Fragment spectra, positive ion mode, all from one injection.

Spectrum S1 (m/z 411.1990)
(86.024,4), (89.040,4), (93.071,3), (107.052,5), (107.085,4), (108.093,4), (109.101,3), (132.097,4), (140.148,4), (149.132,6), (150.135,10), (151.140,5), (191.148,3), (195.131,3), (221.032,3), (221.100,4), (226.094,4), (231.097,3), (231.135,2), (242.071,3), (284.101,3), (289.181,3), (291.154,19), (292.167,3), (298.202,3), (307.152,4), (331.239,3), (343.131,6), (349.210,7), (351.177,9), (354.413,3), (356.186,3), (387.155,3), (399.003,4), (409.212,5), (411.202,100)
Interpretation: Precursor loses C2H4O2 to 351.177, C6H12O6 to 231.135. Low-mass fragments fit 149.132 C11H17+, 109.101 C8H13+, 107.085 C8H11+, 86.024 C3H4NO2+. Formula: undetermined. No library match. tR 316 s.

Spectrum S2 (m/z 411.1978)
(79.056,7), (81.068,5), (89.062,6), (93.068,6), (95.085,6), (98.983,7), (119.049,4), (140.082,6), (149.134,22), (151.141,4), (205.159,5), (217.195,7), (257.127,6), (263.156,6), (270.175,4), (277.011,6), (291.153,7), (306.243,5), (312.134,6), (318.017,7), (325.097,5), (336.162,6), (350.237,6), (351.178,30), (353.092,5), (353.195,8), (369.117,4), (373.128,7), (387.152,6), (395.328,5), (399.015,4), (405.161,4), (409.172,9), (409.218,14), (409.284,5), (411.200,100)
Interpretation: The ion is C19H32NaO8+. A better scan would help confirm this. tR 315 s.

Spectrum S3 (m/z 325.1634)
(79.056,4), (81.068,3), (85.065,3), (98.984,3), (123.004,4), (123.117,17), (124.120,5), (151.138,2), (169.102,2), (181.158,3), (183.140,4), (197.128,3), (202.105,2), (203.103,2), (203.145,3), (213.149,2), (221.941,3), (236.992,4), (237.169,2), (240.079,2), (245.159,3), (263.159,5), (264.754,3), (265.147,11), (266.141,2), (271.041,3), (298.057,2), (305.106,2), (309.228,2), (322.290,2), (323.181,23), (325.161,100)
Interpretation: Ion formula probably C15H26NaO6+. A better scan would help confirm this. tR 309 s.

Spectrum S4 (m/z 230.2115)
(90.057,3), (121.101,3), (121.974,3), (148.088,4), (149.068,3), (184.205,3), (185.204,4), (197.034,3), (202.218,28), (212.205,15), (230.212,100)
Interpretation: The ion is C13H28NO2+. A better scan would help confirm this. tR 316 s.

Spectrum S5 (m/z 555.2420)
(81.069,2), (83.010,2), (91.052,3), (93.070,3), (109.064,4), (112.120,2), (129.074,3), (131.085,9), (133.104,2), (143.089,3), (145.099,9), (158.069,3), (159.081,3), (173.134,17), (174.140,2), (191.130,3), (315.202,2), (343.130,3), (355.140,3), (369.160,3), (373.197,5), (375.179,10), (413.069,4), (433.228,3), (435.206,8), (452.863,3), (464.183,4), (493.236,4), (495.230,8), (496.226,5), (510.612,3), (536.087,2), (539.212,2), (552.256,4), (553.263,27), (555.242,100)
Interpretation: Ion formula probably C25H40NaO12+. A better scan would help confirm this. tR 313 s.

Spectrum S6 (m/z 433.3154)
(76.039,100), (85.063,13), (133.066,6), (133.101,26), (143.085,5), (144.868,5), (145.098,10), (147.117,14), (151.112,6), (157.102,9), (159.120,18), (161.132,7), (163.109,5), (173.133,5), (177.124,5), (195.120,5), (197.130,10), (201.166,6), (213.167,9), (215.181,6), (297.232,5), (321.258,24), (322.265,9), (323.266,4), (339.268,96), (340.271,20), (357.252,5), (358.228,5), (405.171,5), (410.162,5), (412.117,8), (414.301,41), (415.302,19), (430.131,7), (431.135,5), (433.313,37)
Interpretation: Low-mass fragments fit 161.132 C12H17+, 151.112 C10H15O+, 147.117 C11H15+, 143.085 C11H11+, 76.039 C2H6NO2+. Formula: undetermined. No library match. tR 315 s.

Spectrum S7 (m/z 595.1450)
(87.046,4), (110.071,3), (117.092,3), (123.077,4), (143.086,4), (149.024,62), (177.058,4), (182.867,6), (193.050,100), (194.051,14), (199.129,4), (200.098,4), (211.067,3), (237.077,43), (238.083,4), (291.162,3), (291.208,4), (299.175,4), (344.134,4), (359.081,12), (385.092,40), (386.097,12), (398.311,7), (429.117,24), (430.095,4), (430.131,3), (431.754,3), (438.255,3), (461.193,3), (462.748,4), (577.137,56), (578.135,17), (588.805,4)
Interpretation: Tentatively O=C(O)c1ccc(C(=O)OCCOC(=O)c2ccc(C(=O)OCCOC(=O)c3ccc(C(=O)OCCO)cc3)cc2)cc1 (C30H26O13, [M+H]+). tR 310 s.
Structure candidates for C30H26O13 [M+H]+, most likely first: O=C(O)c1ccc(C(=O)OCCOC(=O)c2ccc(C(=O)OCCOC(=O)c3ccc(C(=O)OCCO)cc3)cc2)cc1, p=0.58; other, p=0.42
Peak assignments: m/z 149.024 C8H5O3+; m/z 193.050 C10H9O4+; m/z 237.077 C12H13O5+; m/z 385.092 C20H17O8+; m/z 429.117 C22H21O9+

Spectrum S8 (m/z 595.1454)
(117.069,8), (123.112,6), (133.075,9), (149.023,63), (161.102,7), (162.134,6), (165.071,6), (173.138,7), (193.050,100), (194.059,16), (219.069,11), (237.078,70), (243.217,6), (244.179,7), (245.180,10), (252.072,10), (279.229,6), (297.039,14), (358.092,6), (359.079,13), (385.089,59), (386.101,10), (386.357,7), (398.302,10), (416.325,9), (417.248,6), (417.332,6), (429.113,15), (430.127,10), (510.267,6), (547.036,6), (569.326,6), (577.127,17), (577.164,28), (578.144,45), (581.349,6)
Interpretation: C30H27O13+; most likely C30H26O13 as [M+H]+. No structure assigned. tR 312 s.
Structure candidates for C30H26O13 [M+H]+, most likely first: O=C(O)c1ccc(C(=O)OCCOC(=O)c2ccc(C(=O)OCCOC(=O)c3ccc(C(=O)OCCO)cc3)cc2)cc1, p=0.38; O=C(O)c1ccc(C(=O)OCCOCCOCCOC(=O)c2ccc(C(=O)OC(=O)c3cccc(C(=O)O)c3)cc2)cc1, p=0.09; other, p=0.53
Peak assignments: m/z 117.069 C9H9+; m/z 149.023 C8H5O3+; m/z 193.050 C10H9O4+; m/z 297.039 C16H9O6+; m/z 385.089 C20H17O8+; m/z 386.101 C20H18O8+•; m/z 429.113 C29H17O4+; m/z 430.127 C22H22O9+•; m/z 578.144 C30H26O12+•

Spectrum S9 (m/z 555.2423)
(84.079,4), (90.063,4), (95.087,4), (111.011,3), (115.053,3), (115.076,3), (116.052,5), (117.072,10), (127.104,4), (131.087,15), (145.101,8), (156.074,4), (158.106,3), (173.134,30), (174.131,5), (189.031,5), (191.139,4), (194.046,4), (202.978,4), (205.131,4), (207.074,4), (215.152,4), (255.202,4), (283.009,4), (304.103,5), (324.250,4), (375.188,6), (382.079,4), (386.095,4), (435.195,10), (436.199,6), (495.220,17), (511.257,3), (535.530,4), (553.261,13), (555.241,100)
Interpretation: Precursor loses C2H4O2 to 495.220. Low-mass fragments fit 145.101 C11H13+, 115.076 C6H11O2+. Formula: undetermined. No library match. tR 312 s.

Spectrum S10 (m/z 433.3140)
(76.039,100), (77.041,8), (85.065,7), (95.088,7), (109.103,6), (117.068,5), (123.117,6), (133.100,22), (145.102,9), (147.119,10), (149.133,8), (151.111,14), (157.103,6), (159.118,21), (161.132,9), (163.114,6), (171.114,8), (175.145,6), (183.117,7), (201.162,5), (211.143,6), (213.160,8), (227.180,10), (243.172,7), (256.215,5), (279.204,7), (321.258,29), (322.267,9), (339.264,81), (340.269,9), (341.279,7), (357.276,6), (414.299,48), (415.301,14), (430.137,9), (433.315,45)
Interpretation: Low-mass fragments fit 161.132 C12H17+, 145.102 C11H13+, 123.117 C9H15+, 85.065 C5H9O+, 76.039 C2H6NO2+. Formula: undetermined. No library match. tR 315 s.

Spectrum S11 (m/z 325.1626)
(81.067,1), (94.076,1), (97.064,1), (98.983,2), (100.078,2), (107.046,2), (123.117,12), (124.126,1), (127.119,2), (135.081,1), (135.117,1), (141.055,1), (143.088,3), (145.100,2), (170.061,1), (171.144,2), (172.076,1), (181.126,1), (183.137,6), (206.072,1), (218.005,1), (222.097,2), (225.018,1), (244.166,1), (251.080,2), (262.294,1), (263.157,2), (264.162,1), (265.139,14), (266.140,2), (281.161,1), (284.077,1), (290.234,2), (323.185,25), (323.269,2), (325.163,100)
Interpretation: Ion formula probably C15H26NaO6+. A better scan would help confirm this. tR 308 s.

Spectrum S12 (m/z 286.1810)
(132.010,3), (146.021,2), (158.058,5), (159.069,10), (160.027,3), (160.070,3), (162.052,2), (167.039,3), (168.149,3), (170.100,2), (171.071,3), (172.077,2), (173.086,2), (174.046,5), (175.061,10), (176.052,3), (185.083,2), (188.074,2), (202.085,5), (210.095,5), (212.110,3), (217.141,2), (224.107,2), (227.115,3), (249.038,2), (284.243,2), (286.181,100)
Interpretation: Ion formula probably C18H24NO2+. tR 309 s.

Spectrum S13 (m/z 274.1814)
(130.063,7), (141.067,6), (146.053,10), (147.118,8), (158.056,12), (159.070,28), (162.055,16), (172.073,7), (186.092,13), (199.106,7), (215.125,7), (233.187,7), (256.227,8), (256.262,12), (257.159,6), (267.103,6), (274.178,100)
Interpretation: Ion formula probably C17H24NO2+. A better scan would help confirm this. tR 313 s.

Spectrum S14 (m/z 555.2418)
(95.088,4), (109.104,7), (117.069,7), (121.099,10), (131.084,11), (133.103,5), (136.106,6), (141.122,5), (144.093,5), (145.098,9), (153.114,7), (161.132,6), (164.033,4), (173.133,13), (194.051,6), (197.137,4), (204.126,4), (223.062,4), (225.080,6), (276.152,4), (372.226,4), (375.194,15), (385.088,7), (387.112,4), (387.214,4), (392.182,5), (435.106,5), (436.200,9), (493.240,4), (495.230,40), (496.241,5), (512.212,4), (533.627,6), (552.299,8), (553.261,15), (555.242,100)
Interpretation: Ion formula probably C25H40NaO12+. A better scan would help confirm this. tR 311 s.

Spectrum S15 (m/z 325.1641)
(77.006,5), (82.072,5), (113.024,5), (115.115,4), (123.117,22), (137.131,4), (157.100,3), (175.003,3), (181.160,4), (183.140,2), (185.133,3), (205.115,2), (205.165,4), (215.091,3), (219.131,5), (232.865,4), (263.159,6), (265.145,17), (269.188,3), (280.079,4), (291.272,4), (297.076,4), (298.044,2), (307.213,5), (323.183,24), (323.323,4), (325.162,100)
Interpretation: Ion formula probably C15H26NaO6+. A better scan would help confirm this. tR 310 s.

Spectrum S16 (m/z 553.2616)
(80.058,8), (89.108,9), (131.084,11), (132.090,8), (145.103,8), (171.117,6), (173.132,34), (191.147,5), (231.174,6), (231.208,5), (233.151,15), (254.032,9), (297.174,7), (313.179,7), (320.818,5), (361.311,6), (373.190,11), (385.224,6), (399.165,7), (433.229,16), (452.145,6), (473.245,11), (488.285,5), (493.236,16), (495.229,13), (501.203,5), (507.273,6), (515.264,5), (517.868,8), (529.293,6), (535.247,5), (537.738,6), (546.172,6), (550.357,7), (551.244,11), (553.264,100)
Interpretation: The ion is C26H42NaO11+. A better scan would help confirm this. tR 315 s.

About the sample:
Organism or sample type: Homo sapiens
Acquired on: maXis impact HD
Study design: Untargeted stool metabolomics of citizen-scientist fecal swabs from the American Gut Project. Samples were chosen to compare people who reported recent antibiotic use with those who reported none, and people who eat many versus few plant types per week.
Material: stool (fecal swab)
Method: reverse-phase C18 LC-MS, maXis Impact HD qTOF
Extract: 90% ethanol-water
Study: American Gut Phase 1 - Metabolomics
